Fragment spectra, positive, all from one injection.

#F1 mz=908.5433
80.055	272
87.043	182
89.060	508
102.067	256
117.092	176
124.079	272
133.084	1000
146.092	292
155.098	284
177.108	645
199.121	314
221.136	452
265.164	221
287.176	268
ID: Best ion formula, uncertain: C48H78NO15+. This scan alone may not settle the call. Retention 260 s.

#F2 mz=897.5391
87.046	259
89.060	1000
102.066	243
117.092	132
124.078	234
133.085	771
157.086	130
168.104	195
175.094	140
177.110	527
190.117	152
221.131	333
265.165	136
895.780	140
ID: Small ions: 102.066 C3H8N3O+, 89.060 C4H9O2+. Possible markers: 89.060 (polyethylene glycol unit). No formula scored well. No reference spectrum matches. Retention 260 s.

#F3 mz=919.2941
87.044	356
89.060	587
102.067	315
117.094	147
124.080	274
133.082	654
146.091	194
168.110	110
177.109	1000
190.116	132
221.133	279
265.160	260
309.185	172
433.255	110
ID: Small ions: 89.060 C4H9O2+, 87.044 C4H7O2+. Possible markers: 89.060 (polyethylene glycol unit). No formula scored well. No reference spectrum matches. Retention 260 s.

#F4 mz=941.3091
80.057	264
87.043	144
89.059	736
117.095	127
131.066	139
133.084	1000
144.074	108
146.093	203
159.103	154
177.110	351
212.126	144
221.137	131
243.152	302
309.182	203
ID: Small ions: 89.059 C4H9O2+, 87.043 C4H7O2+. Possible markers: 89.059 (polyethylene glycol unit). No formula scored well. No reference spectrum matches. Retention 261 s.

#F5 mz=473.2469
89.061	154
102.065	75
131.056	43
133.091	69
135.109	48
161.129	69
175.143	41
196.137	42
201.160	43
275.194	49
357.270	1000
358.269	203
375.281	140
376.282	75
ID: Small ions: 102.065 C3H8N3O+, 89.061 C4H9O2+. Possible markers: 89.061 (polyethylene glycol unit). No formula scored well. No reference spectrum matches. Retention 262 s.

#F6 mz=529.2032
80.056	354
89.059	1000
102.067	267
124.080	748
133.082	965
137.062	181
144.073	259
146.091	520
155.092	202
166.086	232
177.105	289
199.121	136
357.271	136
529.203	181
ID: Small ions: 89.059 C4H9O2+. Possible markers: 89.059 (polyethylene glycol unit). No formula scored well. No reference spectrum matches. Retention 263 s.

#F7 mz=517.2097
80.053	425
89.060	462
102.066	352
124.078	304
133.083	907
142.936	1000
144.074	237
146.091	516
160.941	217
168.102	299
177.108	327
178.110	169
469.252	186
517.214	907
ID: Small ions: 89.060 C4H9O2+. Possible markers: 89.060 (polyethylene glycol unit). No formula scored well. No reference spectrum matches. Retention 263 s.

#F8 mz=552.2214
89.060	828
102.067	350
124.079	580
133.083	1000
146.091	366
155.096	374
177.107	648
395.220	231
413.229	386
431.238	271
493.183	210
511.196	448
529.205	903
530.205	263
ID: Small ions: 89.060 C4H9O2+. Possible markers: 89.060 (polyethylene glycol unit). No formula scored well. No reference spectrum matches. Retention 263 s.

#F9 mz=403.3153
129.090	124 (C7H13O2+)
131.084	54
145.098	78 (C6H13N2O2+)
159.116	69 (C12H15+)
173.126	68
197.132	61 (C15H17+)
199.146	68
201.161	72 (C10H21N2O2+)
257.187	91 (C13H25N2O3+)
349.286	71 (C21H37N2O2+ (loss of 3 H2O))
367.297	138 (C21H39N2O3+ (loss of 2 H2O))
385.303	1000 (C21H41N2O4+ (loss of H2O))
386.306	286
403.315	390 (precursor)
ID: Best ion formula, uncertain: C21H43N2O5+. This scan alone may not settle the call. Retention 267 s.

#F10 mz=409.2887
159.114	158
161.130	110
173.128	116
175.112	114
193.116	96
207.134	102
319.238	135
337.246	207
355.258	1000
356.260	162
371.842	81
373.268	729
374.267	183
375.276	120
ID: Losses from the precursor: 2 H2O to 373.268, 3 H2O to 355.258. No formula scored well. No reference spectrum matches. Retention 267 s.

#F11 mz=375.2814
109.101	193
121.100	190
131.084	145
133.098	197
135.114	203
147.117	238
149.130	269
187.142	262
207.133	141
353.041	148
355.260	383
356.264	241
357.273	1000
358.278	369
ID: Small ions: 147.117 C11H15+, 109.101 C8H13+. No formula scored well. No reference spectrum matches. Retention 267 s.

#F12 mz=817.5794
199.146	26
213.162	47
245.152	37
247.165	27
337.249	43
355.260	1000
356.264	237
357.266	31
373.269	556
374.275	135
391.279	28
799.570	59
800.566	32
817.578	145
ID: The ion is C48H81O10+. This scan alone may not settle the call. Retention 272 s.

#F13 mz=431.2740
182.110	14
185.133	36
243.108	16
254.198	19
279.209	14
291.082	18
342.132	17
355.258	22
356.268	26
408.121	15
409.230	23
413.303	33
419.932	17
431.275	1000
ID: Best ion formula, uncertain: C24H40NaO5+. This scan alone may not settle the call. Retention 274 s.

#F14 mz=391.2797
121.098	69
159.116	144
171.115	64
213.161	111
241.203	59
245.156	85
261.184	82 (C15H26NaO2+)
337.249	68
338.247	72
355.259	1000
356.260	107
373.273	389 (C22H38NaO3+ (loss of H2O))
374.275	177
375.282	81
ID: Best ion formula, uncertain: C22H40NaO4+. This scan alone may not settle the call. Retention 274 s.

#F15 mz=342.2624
85.028	90 (C4H5O2+)
103.038	90 (C4H7O3+)
105.034	72 (C7H5O+)
107.086	69 (C8H11+)
113.059	69 (C6H9O2+)
140.064	69
174.143	93
181.153	78
183.116	81 (C14H15+)
227.074	81
239.149	78
240.232	666 (C15H30NO+)
283.183	96
342.265	1000 (precursor)
ID: Best ion formula, uncertain: C19H36NO4+. This scan alone may not settle the call. Retention 277 s.

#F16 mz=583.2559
89.063	106
124.085	32
133.083	78
177.110	47
211.081	36
238.112	43
279.109	32 (C12H15N4O4+)
297.121	226
298.122	82
299.135	34 (C12H19N4O5+)
395.953	36
466.235	34
581.218	38
583.254	1000 (precursor)
ID: Best ion formula, uncertain: C33H35N4O6+. Retention 278 s.

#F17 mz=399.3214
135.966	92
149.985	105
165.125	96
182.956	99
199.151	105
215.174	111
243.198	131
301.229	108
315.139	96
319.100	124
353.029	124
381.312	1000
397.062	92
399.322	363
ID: Losses from the precursor: H2O to 381.312. Formula candidates: C22H43N2O4+ 0.89. If right, neutral C22H42N2O4, [M+H]+. Assuming C22H43N2O4+: fragment formulas: 381.312 C22H41N2O3+, 301.229 C19H29N2O+, 215.174 C11H23N2O2+. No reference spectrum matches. Retention 281 s.

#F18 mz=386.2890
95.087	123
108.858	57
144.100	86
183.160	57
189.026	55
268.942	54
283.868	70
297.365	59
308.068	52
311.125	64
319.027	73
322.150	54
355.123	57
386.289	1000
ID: Best ion formula, uncertain: C21H40NO5+. This scan alone may not settle the call. Retention 283 s.

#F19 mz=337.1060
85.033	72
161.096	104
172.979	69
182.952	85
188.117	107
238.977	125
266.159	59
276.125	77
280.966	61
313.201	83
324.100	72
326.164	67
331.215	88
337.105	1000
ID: Best ion formula, uncertain: C18H18NaO5+. Another ion of the same compound would help confirm this. Retention 285 s.

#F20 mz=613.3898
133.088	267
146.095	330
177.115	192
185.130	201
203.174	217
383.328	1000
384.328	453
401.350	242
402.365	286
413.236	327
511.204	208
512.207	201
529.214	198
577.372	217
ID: Best ion formula, uncertain: C33H57O10+. This scan alone may not settle the call. Much of the strong signal is not assigned to this ion. Retention 286 s.

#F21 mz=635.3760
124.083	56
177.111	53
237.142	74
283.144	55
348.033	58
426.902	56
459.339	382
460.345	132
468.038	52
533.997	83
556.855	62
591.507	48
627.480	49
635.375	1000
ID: Best ion formula, uncertain: C33H56NaO10+. This scan alone may not settle the call. Retention 289 s.

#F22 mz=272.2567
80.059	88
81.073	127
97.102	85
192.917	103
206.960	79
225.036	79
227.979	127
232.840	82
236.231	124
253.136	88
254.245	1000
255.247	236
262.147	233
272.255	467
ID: The ion is C16H34NO2+. This scan alone may not settle the call. Retention 292 s.

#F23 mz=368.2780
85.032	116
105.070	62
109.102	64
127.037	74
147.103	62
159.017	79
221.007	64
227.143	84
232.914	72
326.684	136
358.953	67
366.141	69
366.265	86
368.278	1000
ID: Best ion formula, uncertain: C21H38NO4+. This scan alone may not settle the call. Retention 294 s.

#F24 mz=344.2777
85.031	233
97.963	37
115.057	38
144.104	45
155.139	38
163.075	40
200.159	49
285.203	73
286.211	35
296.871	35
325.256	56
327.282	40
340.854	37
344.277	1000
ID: The ion is C19H38NO4+. This scan alone may not settle the call. Retention 295 s.

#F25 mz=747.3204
240.120	100
286.212	100 (C14H28N3O3+)
299.136	1000
300.142	136
334.923	118
341.838	109
344.915	115
373.014	130
461.190	567
585.283	97
604.436	109
617.055	100
707.186	109
744.302	161
ID: Best ion formula, uncertain: C39H47N4O11+. This scan alone may not settle the call. Retention 296 s.
Structure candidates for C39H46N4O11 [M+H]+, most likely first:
0.25 C=CC1=C(C)C(=Cc2[nH]c(Cc3[nH]c(C=C4NC(=O)C(C)=C4C=C)c(C)c3CCC(=O)OCC3OC(O)C(O)C(O)C3O)c(CCC(=O)O)c2C)NC1=O
0.04 C=CC1=C(C)C(=Cc2[nH]c(Cc3[nH]c(C=C4NC(=O)C(C)=C4C=C)c(C)c3CCC(=O)O)c(CCC(=O)OC3OC(CO)C(O)C(O)C3O)c2C)NC1=O
0.71 something else

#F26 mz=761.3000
241.133	108 (C15H17N2O+)
266.107	59
299.137	978
300.138	150
425.166	79
440.393	59
474.165	98 (C26H24N3O6+)
475.171	1000
476.177	325
495.010	81
584.140	60
718.534	64
759.280	72
761.293	188
ID: Tentatively C=CC1=C(C)C(=Cc2[nH]c(Cc3[nH]c(C=C4NC(=O)C(C)=C4C=C)c(C)c3CCC(=O)O)c(CCC(=O)OC3C(O)OC(C(=O)O)C(O)C3O)c2C)NC1=O or a related isomer (C39H44N4O12, [M+H]+). Likely class: Tetrapyrroles and derivatives. Retention 300 s.
Structure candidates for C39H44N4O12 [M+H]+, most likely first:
0.22 Bilirubin glucuronide, C=CC1=C(C)C(=Cc2[nH]c(Cc3[nH]c(C=C4NC(=O)C(C)=C4C=C)c(C)c3CCC(=O)O)c(CCC(=O)OC3OC(C(=O)O)C(O)C(O)C3O)c2C)NC1=O
0.13 mono(glucosyluronic acid)bilirubin, C=CC1=C(C)C(=Cc2[nH]c(Cc3[nH]c(C=C4NC(=O)C(C)=C4C=C)c(C)c3CCC(=O)OC3OC(C(=O)O)C(O)C(O)C3O)c(CCC(=O)O)c2C)NC1=O
0.12 C=CC1=C(C)C(=Cc2[nH]c(Cc3[nH]c(C=C4NC(=O)C(C)=C4C=C)c(C)c3CCC(=O)O)c(CCC(=O)OC3C(O)OC(C(=O)O)C(O)C3O)c2C)NC1=O
0.04 C=CC1=C(C)C(=Cc2[nH]c(Cc3[nH]c(C=C4NC(=O)C(C)=C4C=C)c(C)c3CCC(=O)OC3C(O)C(O)OC(C(=O)O)C3O)c(CCC(=O)O)c2C)NC1=O
0.03 C=CC1=C(C)C(=Cc2[nH]c(Cc3[nH]c(C=C4NC(=O)C(C)=C4C=C)c(C)c3CCC(=O)O)c(CCC(=O)OC3C(O)C(O)OC(C(=O)O)C3O)c2C)NC1=O
0.46 something else

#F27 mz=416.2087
107.084	33
119.086	1000 (C9H11+)
120.088	123
135.080	134 (C9H11O+)
136.083	20
147.065	23
ID: Best ion formula, uncertain: C23H30NO6+. This scan alone may not settle the call. Retention 302 s.

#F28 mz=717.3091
148.989	49
168.105	57
242.104	57 (C11H16NO5+)
271.136	57
299.137	1000
300.139	137
313.875	49
408.104	57 (C17H18N3O9+)
432.193	64
528.130	55 (C29H22NO9+)
566.969	70
585.267	121
670.383	52
707.895	50
ID: Best ion formula, uncertain: C38H45N4O10+. This scan alone may not settle the call. Retention 307 s.
Structure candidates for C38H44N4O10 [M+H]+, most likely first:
0.25 C=CC1=C(C)C(=Cc2[nH]c(Cc3[nH]c(C=C4NC(=O)C(C)=C4C=C)c(C)c3CCC(=O)O)c(CCC(=O)OC3OCC(O)C(O)C3O)c2C)NC1=O
0.75 something else

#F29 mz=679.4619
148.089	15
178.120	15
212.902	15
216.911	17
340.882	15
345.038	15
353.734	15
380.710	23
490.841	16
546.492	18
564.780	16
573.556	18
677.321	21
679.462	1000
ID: Best ion formula, uncertain: C33H68NaO12+. Another ion of the same compound would help confirm this. Retention 309 s.

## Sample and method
Source: Homo sapiens
Acquired on: impact
Study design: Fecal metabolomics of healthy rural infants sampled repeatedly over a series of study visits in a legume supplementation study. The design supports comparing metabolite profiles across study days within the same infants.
Sample: method: C18 reverse phase, ESI positive, Maxis Impact HD; clinical group: healthy; time: day 2; extract: ethanol-water (9:1); material: feces
Title: Malawi Legume Study
MassIVE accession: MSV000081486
